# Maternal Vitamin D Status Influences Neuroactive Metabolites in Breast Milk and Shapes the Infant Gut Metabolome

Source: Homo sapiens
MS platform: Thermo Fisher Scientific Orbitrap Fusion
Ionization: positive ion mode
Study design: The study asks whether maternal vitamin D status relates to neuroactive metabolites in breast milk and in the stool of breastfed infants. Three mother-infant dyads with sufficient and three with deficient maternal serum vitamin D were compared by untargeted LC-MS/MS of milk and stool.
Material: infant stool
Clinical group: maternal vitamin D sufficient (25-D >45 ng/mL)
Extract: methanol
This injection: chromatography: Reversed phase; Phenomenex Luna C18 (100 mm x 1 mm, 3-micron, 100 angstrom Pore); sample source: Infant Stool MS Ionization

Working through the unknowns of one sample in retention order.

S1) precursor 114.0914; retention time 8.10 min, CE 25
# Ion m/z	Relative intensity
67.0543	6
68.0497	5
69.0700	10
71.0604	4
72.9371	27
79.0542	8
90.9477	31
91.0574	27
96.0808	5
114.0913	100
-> C6H12NO+; most likely C6H11NO as [M+H]+. No structure assigned. The spectrum may be mixed.

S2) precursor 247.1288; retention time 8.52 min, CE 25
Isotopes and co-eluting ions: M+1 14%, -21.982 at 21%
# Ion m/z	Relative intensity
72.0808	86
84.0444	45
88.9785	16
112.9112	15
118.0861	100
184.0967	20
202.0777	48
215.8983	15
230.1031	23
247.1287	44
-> Ion formula probably C10H19N2O5+. The call may need more than this one scan.
Assigned peaks: 72.0808 C4H10N+ | 84.0444 C4H6NO+ | 118.0861 C5H12NO2+ | 184.0967 C9H14NO3+ (CH5NO2 lost) | 230.1031 C10H16NO5+ (NH3 lost) | 247.1287 C10H19N2O5+ (precursor)

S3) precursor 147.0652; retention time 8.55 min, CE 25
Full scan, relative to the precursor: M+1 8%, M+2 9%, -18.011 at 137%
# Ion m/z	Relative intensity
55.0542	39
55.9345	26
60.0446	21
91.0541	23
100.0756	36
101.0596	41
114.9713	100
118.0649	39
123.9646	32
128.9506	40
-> The ion is C6H11O4+. Much of the strong signal is not assigned to this ion.

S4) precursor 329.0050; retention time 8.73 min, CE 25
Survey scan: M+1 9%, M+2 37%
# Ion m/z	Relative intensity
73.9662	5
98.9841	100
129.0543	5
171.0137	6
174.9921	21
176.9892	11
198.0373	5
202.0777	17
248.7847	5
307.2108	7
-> Ion formula probably C9H19Cl3O4P+. What was isolated is the M+2 isotope of that ion.

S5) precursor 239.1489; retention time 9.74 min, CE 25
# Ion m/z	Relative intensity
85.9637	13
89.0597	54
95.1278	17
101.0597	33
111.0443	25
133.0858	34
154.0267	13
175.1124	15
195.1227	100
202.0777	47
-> Ion formula probably C10H23O6+. The spectrum may be mixed.
Assigned peaks: 89.0597 C4H9O2+ | 101.0597 C5H9O2+ | 111.0443 C6H7O2+ | 133.0858 C6H13O3+ | 195.1227 C8H19O5+ (C2H4O lost)
Chance of each structure for C10H22O6 [M+H]+: pentaethylene glycol, OCCOCCOCCOCCOCCO, p=0.50 | none of these, p=0.50

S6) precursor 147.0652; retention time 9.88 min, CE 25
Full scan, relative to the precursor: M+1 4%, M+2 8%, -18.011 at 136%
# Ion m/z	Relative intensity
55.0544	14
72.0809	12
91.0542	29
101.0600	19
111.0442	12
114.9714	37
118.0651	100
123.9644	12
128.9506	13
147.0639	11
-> The ion is C6H11O4+. Much of the strong signal is not assigned to this ion.

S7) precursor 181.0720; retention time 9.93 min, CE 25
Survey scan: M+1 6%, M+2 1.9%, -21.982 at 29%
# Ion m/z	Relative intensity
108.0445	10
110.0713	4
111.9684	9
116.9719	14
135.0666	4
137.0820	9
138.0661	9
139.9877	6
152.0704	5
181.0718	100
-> The ion is C7H9N4O2+.

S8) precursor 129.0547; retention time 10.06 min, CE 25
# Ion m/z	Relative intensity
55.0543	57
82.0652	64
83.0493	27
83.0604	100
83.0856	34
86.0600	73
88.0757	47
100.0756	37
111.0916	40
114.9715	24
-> Precursor loses C2H2O3 to 55.0543. Low-mass fragments fit 83.0604 C4H7N2+, 83.0493 C5H7O+, 55.0543 C4H7+. Formula: undetermined. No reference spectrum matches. The spectrum may be mixed.

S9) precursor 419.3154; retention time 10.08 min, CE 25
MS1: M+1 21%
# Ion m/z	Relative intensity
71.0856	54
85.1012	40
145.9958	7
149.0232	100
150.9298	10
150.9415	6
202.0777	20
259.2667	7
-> [M+H]+ of C26H42O4; probably Diisononyl phthalate, CC(C)CCCCCCOC(=O)c1ccccc1C(=O)OCCCCCCC(C)C or a near isomer. Likely class: Benzene and substituted derivatives.
Assigned peaks: 71.0856 C5H11+ | 85.1012 C6H13+ | 149.0232 C8H5O3+
Chance of each structure for C26H42O4 [M+H]+: Diisononyl phthalate, CC(C)CCCCCCOC(=O)c1ccccc1C(=O)OCCCCCCC(C)C, p=0.21 | Bis(3,5,5-trimethylhexyl) phthalate, CC(CCOC(=O)c1ccccc1C(=O)OCCC(C)CC(C)(C)C)CC(C)(C)C, p=0.09 | bis(2,4-dimethylheptyl) benzene-1,2-dicarboxylate, CCCC(C)CC(C)COC(=O)c1ccccc1C(=O)OCC(C)CC(C)CCC, p=0.05 | Dinonyl phthalate, CCCCCCCCCOC(=O)c1ccccc1C(=O)OCCCCCCCCC, p=0.04 | none of these, p=0.61

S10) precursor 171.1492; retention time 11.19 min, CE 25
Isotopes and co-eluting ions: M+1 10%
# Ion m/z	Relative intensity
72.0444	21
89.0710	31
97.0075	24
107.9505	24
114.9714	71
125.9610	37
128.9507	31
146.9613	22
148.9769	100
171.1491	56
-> Ion formula probably C9H19N2O+. Much of the strong signal is not assigned to this ion.

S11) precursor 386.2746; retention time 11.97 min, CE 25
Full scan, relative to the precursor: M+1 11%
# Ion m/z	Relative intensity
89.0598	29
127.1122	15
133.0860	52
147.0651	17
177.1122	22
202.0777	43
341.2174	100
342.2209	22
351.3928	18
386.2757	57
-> Ion formula probably C17H40NO8+. The call may need more than this one scan.
Assigned peaks: 89.0598 C4H9O2+ | 127.1122 C8H15O+ | 133.0860 C6H13O3+ | 147.0651 C6H11O4+ | 177.1122 C8H17O4+ | 341.2174 C15H33O8+ (C2H7N lost) | 386.2757 C17H40NO8+ (precursor)

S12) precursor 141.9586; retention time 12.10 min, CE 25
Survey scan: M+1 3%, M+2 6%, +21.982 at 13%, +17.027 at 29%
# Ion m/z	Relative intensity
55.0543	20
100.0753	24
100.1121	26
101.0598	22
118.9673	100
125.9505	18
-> Likely inorganic or metal-containing ion. A better scan would help confirm this.

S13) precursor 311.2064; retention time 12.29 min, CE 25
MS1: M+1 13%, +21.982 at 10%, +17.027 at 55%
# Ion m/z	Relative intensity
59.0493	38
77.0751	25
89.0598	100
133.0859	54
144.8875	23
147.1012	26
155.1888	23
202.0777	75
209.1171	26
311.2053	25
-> Ion formula probably C14H31O7+.
Assigned peaks: 59.0493 C3H7O+ | 89.0598 C4H9O2+ | 133.0859 C6H13O3+ | 147.1012 C7H15O3+ | 209.1171 C12H17O3+ | 311.2053 C14H31O7+ (precursor)
Chance of each structure for C14H30O7 [M+H]+: COCCOCCOCCOCCOCCOCCOC, p=0.30 | COCCOCCOCCOCCCOCCOCCO, p=0.11 | none of these, p=0.59

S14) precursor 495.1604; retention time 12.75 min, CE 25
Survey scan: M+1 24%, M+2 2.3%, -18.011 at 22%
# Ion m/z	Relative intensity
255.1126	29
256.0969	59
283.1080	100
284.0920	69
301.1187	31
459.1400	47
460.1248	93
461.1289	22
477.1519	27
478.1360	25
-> Ion formula probably C22H27N2O11+.
Assigned peaks: 255.1126 C15H15N2O2+ | 256.0969 C15H14NO3+ | 283.1080 C16H15N2O3+ | 284.0920 C16H14NO4+ | 301.1187 C16H17N2O4+ | 459.1400 C22H23N2O9+ (2 H2O lost) | 460.1248 C22H22NO10+ (H2O + NH3 lost) | 477.1519 C22H25N2O10+ (H2O lost) | 478.1360 C22H24NO11+ (NH3 lost)

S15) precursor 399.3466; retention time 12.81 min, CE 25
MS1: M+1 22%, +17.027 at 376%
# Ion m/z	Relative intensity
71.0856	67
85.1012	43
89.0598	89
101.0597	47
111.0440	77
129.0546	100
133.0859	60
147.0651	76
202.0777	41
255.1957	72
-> C24H47O4+; most likely C24H46O4 as [M+H]+. No structure assigned.
Assigned peaks: 71.0856 C5H11+ | 85.1012 C6H13+ | 101.0597 C5H9O2+ | 111.0440 C6H7O2+ | 129.0546 C6H9O3+ | 147.0651 C6H11O4+ | 255.1957 C15H27O3+
Chance of each structure for C24H46O4 [M+H]+: bis(7-methyloctyl) hexanedioate, CC(C)CCCCCCOC(=O)CCCCC(=O)OCCCCCCC(C)C, p=0.21 | bis(3,5,5-trimethylhexyl) hexanedioate, CC(CCOC(=O)CCCCC(=O)OCCC(C)CC(C)(C)C)CC(C)(C)C, p=0.05 | none of these, p=0.74

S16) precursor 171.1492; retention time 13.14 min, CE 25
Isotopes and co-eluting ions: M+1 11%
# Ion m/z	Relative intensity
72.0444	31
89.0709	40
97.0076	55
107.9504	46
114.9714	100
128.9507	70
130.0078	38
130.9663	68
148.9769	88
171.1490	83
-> Ion formula probably C9H19N2O+. Much of the strong signal is not assigned to this ion.

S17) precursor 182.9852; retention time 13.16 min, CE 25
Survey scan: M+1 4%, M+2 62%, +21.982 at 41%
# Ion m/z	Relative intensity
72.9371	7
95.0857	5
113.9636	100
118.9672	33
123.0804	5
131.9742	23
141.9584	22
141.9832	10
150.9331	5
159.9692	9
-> Likely inorganic or metal-containing ion.

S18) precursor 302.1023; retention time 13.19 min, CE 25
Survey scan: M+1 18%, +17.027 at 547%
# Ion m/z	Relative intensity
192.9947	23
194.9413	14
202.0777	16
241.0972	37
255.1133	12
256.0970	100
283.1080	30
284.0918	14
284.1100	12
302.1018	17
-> Ion formula probably C16H16NO5+. Much of the strong signal is not assigned to this ion.

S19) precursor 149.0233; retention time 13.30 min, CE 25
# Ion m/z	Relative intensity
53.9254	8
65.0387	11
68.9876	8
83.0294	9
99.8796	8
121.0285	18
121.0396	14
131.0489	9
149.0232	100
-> The ion is C8H5O3+. The spectrum may be mixed.

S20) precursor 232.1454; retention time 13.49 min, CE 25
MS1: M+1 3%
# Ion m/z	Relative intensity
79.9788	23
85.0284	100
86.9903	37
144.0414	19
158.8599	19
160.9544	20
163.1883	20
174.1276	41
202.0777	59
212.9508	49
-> Low-mass fragments fit 174.1276 C12H16N+. Formula: undetermined. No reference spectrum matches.

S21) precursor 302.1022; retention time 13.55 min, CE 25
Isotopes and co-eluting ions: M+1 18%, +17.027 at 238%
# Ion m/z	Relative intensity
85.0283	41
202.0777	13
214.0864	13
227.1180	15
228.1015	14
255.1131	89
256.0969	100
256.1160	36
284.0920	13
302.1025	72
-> The ion is C16H16NO5+. Another ion of the same compound would help confirm this.

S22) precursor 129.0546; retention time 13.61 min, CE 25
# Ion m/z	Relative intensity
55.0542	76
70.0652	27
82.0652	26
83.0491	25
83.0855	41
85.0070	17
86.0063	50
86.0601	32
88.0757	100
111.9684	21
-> Precursor loses C2H2O3 to 55.0542. Low-mass fragments fit 83.0491 C5H7O+, 55.0542 C4H7+. Formula: undetermined. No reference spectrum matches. The spectrum may be mixed.

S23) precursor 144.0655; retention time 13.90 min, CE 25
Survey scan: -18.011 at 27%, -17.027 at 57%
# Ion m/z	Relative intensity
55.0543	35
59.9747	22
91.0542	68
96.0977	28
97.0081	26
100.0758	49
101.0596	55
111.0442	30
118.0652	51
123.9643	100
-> Precursor loses HNCO to 101.0596, CO2 to 100.0758. Low-mass fragments fit 111.0442 C6H7O2+, 101.0596 C5H9O2+, 100.0758 C5H10NO+, 91.0542 C7H7+, 55.0543 C4H7+. Commonly read as 91.0542 (benzyl or tropylium), though other structures fit. Formula: undetermined. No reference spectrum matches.

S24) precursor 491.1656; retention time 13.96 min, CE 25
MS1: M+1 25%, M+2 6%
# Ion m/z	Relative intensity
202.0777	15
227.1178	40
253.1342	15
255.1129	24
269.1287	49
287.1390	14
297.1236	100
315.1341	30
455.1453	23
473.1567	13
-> Ion formula probably C23H27N2O10+.
Assigned peaks: 227.1178 C14H15N2O+ | 253.1342 C16H17N2O+ | 255.1129 C15H15N2O2+ | 269.1287 C16H17N2O2+ | 287.1390 C16H19N2O3+ | 297.1236 C17H17N2O3+ | 315.1341 C17H19N2O4+ | 455.1453 C23H23N2O8+ (2 H2O lost) | 473.1567 C23H25N2O9+ (H2O lost)

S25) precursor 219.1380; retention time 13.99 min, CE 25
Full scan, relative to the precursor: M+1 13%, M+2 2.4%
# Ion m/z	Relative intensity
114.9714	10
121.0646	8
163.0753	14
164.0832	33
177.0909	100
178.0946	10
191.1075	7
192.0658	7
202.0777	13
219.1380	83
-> The ion is C14H19O2+. A better scan would help confirm this.
Assigned peaks: 121.0646 C8H9O+ (C6H10O lost) | 163.0753 C10H11O2+ (C4H8 lost) | 164.0832 C10H12O2+• | 177.0909 C11H13O2+ (C3H6 lost) | 191.1075 C12H15O2+ (C2H4 lost) | 219.1380 C14H19O2+ (precursor)
Chance of each structure for C14H18O2 [M+H]+: 2,2,7,7-tetramethyl-3,6-dihydrofuro[3,2-g][1]benzofuran, CC1(C)Cc2ccc3c(c2O1)OC(C)(C)C3, p=0.11 | 3,8-dimethyl-2,3,4,7,8,9-hexahydropyrano[2,3-g]chromene, CC1COc2cc3c(cc2C1)OCC(C)C3, p=0.05 | 2,2-dimethyl-7-(2-methylprop-2-enoxy)-3H-1-benzofuran, C=C(C)COc1cccc2c1OC(C)(C)C2, p=0.04 | none of these, p=0.80

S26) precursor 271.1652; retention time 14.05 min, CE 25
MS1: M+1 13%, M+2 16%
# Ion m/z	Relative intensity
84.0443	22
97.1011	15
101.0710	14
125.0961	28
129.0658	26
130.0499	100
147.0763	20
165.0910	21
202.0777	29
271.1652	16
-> C13H23N2O4+; most likely C13H22N2O4 as [M+H]+. No structure assigned. Likely class: Carboxylic acids and derivatives.
Assigned peaks: 84.0443 C4H6NO+ | 97.1011 C7H13+ | 101.0710 C4H9N2O+ | 125.0961 C8H13O+ | 129.0658 C5H9N2O2+ | 130.0499 C5H8NO3+ | 147.0763 C5H11N2O3+ | 165.0910 C10H13O2+ | 271.1652 C13H23N2O4+ (precursor)

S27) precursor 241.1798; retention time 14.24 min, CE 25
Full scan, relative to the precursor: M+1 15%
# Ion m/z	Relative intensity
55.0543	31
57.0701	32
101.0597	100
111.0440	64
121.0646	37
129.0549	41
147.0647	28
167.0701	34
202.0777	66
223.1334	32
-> Ion formula probably C14H25O3+. A better scan would help confirm this.
Assigned peaks: 55.0543 C4H7+ | 57.0701 C4H9+ | 101.0597 C5H9O2+ | 111.0440 C6H7O2+ | 121.0646 C8H9O+ | 129.0549 C6H9O3+
Chance of each structure for C14H26O4 [M+H-H2O]+: dibutyladipate, CCCCOC(=O)CCCCC(=O)OCCCC, p=0.18 | none of these, p=0.82

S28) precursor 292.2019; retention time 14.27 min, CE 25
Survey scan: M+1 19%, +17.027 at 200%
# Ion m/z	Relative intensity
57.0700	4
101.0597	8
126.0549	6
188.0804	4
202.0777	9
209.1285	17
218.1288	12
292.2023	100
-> Low-mass fragments fit 126.0549 C6H8NO2+, 101.0597 C5H9O2+, 57.0700 C4H9+. Formula: undetermined. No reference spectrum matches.

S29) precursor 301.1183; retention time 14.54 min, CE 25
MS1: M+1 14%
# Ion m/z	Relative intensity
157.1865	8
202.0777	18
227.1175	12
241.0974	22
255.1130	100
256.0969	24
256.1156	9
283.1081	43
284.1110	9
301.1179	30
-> C16H17N2O4+; most likely C16H16N2O4 as [M+H]+. No structure assigned.
Assigned peaks: 227.1175 C14H15N2O+ (C2H2O3 lost) | 241.0974 C14H13N2O2+ (C2H4O2 lost) | 255.1130 C15H15N2O2+ (CH2O2 lost) | 256.0969 C15H14NO3+ (CH3NO lost) | 283.1081 C16H15N2O3+ (H2O lost) | 301.1179 C16H17N2O4+ (precursor)
Chance of each structure for C16H16N2O4 [M+H]+: C=CC1=C(C)C(=CC2=C(C)C(=CCC(=O)O)C(=O)N2)NC1=O (in silico), p=0.05 | C=CC1=C(C)C(=O)NC1=CC1=C(C)C(=CCC(=O)O)C(=O)N1 (in silico), p=0.05 | none of these, p=0.90

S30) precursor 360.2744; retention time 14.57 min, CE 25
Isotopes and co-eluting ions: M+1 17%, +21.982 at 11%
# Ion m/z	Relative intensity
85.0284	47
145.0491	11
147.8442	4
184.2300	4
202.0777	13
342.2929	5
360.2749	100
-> Ion formula probably C19H38NO5+.
Assigned peaks: 85.0284 C4H5O2+ | 145.0491 C6H9O4+ | 360.2749 C19H38NO5+ (precursor)

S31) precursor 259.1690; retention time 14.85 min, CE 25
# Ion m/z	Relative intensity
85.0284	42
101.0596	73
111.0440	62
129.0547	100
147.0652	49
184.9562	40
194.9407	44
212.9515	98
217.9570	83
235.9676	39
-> Low-mass fragments fit 111.0440 C6H7O2+, 101.0596 C5H9O2+, 85.0284 C4H5O2+. Formula: undetermined. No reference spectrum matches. The spectrum may be mixed.

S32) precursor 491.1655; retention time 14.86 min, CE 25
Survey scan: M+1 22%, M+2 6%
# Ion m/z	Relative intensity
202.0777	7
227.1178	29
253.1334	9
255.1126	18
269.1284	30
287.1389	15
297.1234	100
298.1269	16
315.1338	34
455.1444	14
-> Ion formula probably C23H27N2O10+.
Assigned peaks: 227.1178 C14H15N2O+ | 253.1334 C16H17N2O+ | 255.1126 C15H15N2O2+ | 269.1284 C16H17N2O2+ | 287.1389 C16H19N2O3+ | 297.1234 C17H17N2O3+ | 315.1338 C17H19N2O4+ | 455.1444 C23H23N2O8+ (2 H2O lost)

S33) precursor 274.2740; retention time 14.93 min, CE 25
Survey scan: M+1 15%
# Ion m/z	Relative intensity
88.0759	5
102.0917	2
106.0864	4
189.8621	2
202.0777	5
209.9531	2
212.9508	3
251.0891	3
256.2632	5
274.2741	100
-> The ion is C16H36NO2+.
Assigned peaks: 88.0759 C4H10NO+ | 102.0917 C5H12NO+ | 106.0864 C4H12NO2+ | 256.2632 C16H34NO+ (H2O lost) | 274.2741 C16H36NO2+ (precursor)

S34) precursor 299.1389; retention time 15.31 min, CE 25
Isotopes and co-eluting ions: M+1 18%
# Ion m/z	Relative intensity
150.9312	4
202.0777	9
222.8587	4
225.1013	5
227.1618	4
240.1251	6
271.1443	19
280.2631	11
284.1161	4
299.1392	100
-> Ion formula probably C17H19N2O3+.
